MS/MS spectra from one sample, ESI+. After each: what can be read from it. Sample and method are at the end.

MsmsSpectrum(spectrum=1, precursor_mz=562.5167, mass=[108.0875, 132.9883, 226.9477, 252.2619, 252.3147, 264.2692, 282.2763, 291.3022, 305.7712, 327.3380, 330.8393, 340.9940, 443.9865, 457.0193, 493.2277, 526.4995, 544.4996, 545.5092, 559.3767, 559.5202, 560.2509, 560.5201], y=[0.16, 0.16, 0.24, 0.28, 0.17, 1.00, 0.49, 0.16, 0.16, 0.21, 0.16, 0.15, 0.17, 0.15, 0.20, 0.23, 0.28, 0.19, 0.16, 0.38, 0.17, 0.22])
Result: Ion formula probably C36H68NO3+. A better scan would help confirm this. Much of the strong signal is not assigned to this ion. Retention 703 s.

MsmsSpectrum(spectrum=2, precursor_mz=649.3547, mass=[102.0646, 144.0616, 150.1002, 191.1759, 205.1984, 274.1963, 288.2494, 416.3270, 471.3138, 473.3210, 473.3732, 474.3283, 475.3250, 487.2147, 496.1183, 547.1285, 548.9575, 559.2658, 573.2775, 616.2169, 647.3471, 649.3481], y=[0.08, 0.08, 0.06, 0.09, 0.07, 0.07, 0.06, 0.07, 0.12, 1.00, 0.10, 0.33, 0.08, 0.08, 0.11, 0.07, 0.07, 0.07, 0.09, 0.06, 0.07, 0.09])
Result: Losses from the precursor: C6H8O6 to 473.3210. Retention 349 s.

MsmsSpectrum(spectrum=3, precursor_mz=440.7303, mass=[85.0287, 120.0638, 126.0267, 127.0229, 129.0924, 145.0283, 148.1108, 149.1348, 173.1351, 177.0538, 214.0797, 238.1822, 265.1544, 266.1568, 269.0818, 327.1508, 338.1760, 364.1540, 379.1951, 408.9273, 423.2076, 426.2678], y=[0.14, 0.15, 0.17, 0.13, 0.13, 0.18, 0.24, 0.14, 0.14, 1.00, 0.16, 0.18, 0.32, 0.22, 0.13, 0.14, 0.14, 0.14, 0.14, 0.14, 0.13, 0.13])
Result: Low-mass fragments fit 85.0287 C4H5O2+. Retention 255 s.

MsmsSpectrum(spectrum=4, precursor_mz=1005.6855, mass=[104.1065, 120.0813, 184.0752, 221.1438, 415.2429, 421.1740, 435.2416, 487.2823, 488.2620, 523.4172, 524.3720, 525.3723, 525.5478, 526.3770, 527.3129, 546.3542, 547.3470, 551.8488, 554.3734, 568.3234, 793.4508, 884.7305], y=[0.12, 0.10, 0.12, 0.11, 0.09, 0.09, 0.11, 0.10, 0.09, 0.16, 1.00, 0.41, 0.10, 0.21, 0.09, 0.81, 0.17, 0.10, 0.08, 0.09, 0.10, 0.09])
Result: Low-mass fragments fit 120.0813 C8H10N+, 104.1065 C5H14NO+. Retention 450 s.

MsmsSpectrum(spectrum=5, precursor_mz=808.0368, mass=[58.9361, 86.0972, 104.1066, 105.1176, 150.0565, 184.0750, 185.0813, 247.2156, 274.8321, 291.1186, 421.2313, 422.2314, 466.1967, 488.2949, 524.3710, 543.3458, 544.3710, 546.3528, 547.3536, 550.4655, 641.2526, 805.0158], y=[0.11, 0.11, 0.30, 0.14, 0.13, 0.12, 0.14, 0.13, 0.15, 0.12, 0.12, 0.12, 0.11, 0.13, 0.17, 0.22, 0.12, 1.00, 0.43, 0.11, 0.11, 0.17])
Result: Low-mass fragments fit 104.1066 C5H14NO+, 86.0972 C5H12N+. Retention 451 s.

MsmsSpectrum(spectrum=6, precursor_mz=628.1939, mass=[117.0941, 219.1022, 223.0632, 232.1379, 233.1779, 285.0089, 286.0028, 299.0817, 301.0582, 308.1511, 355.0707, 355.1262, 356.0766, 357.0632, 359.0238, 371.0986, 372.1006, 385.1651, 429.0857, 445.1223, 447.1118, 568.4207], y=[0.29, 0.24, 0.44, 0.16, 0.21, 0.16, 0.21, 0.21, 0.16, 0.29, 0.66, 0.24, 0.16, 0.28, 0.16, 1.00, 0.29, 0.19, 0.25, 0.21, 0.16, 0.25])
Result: Reads as siloxane background ion. A better scan would help confirm this. Confidence 0.93. Retention 577 s.

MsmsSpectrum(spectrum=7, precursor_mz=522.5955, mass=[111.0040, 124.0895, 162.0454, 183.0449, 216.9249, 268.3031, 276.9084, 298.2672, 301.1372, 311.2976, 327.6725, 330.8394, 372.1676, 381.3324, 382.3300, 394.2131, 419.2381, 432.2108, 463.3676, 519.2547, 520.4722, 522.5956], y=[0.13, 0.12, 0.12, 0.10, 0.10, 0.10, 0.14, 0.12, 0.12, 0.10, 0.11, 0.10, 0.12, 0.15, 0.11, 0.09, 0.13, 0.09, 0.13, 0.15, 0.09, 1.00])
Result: Ion formula probably C36H76N+. Much of the strong signal is not assigned to this ion. Retention 718 s.

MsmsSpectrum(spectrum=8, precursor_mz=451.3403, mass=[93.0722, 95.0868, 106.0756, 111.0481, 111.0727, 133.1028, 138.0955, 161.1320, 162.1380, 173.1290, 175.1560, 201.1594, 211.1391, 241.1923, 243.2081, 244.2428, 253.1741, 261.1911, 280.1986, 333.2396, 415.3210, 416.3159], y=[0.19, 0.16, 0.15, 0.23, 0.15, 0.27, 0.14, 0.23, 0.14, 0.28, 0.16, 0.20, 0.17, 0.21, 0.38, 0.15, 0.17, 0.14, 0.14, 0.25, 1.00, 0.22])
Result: Ion formula C27H47O5+; adduct and structure open. Much of the strong signal is not assigned to this ion. Retention 349 s.

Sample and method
Source: Mus musculus
Mass spectrometer: maXis
Genotype: germ free
Sex: female
Extract: ethanol-water (9:1)
Health: healthy
Method: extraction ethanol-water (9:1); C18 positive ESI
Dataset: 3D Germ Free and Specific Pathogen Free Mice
